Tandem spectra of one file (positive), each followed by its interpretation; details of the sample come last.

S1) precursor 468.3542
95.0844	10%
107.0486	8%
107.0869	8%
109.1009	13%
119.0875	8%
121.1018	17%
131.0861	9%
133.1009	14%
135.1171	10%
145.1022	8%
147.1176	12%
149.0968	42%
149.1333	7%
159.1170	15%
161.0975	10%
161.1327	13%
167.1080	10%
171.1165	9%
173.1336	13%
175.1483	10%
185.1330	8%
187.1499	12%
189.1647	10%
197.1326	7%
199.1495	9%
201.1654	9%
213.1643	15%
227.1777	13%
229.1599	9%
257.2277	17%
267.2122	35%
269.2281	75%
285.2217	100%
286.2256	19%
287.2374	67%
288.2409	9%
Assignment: By mass alone: 159.1170 C12H15+, 149.1333 C11H17+, 135.1171 C10H15+, 121.1018 C9H13+, 107.0869 C8H11+. Eluted at 12.6 min.

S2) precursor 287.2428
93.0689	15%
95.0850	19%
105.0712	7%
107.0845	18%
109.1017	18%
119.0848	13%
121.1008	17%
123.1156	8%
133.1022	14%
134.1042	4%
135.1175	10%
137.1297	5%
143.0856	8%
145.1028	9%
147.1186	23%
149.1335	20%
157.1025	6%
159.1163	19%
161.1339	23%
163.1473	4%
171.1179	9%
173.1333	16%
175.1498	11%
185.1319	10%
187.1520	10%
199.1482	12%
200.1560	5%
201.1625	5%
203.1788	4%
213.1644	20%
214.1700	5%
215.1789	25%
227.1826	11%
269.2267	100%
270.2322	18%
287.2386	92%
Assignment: Not annotated. Eluted at 12.6 min.

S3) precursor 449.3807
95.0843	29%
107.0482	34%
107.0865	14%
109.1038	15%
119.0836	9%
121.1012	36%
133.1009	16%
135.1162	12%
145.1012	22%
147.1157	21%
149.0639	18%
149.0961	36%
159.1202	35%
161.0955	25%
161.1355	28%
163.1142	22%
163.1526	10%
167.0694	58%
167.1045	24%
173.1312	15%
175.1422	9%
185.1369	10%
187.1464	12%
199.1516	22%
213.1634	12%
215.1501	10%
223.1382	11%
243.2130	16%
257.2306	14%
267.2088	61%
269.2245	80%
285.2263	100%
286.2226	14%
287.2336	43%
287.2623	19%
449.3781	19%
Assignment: By mass alone: 107.0865 C8H11+. Eluted at 12.6 min.

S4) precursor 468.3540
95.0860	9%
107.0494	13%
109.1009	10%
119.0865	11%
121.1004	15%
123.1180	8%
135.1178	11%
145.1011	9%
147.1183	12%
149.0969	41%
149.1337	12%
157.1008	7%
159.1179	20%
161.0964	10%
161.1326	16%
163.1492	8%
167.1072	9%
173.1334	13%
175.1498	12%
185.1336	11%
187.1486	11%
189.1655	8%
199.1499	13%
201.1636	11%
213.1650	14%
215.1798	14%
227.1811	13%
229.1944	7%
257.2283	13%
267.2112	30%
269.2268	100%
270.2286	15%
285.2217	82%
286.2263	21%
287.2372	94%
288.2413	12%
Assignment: By mass alone: 163.1492 C12H19+, 149.1337 C11H17+, 135.1178 C10H15+, 123.1180 C9H15+, 95.0860 C7H11+. Eluted at 12.6 min.

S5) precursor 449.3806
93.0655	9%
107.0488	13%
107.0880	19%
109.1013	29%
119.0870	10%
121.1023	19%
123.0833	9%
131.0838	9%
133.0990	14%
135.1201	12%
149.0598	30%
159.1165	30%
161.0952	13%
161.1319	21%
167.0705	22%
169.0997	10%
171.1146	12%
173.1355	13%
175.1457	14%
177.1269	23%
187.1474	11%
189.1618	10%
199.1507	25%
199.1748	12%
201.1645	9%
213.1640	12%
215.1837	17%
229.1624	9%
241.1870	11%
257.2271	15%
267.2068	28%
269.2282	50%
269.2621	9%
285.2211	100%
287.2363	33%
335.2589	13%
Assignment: Tentative composition C30H50NaO+. Another ion of the same compound would help confirm this. Estimated probability 0.59. Eluted at 12.6 min.
Assigned peaks: 107.0488 C7H7O+; 109.1013 C8H13+; 119.0870 C9H11+; 121.1023 C9H13+; 159.1165 C12H15+; 161.1319 C12H17+; 177.1269 C12H17O+; 201.1645 C15H21+; 213.1640 C16H21+; 257.2271 C19H29+; 269.2282 C20H29+

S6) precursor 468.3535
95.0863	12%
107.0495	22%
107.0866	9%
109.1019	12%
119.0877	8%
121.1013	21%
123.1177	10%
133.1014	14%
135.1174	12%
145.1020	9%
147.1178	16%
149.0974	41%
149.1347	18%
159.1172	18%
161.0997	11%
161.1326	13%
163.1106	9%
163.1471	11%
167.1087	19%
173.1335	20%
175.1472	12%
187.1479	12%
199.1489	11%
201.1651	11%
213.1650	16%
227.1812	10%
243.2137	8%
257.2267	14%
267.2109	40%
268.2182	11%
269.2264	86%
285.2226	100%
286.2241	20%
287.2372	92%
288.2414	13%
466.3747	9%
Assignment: By mass alone: 135.1174 C10H15+, 123.1177 C9H15+, 109.1019 C8H13+, 107.0866 C8H11+, 95.0863 C7H11+. Eluted at 12.6 min.

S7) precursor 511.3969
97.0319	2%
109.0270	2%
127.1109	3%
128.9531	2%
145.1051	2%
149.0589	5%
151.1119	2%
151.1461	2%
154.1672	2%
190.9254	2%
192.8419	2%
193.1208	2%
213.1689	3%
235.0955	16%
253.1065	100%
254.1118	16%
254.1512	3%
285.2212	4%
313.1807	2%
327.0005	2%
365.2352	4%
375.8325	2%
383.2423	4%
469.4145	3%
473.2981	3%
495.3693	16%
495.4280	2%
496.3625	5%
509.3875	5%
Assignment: Formula candidates: C30H55O6+ (66% of fragment height). Eluted at 12.6 min.

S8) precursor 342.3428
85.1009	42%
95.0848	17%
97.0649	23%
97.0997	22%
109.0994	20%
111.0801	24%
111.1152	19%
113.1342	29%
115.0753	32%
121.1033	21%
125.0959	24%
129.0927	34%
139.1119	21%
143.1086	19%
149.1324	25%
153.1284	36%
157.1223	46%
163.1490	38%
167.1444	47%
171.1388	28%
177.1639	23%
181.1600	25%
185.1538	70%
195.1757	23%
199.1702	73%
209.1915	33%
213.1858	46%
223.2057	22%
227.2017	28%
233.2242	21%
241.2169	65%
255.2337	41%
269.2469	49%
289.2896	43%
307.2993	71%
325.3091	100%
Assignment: By mass alone: 113.1342 C8H17+, 111.1152 C8H15+, 97.0997 C7H13+, 85.1009 C6H13+. Eluted at 12.7 min.

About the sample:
Sample origin: Euphorbia myrsinites
Mass spectrometer: Maxis II q-TOF
Preparation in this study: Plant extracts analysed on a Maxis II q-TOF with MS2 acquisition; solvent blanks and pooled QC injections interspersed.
Sample metadata: material: stem
Title: Various plant parts
Accession: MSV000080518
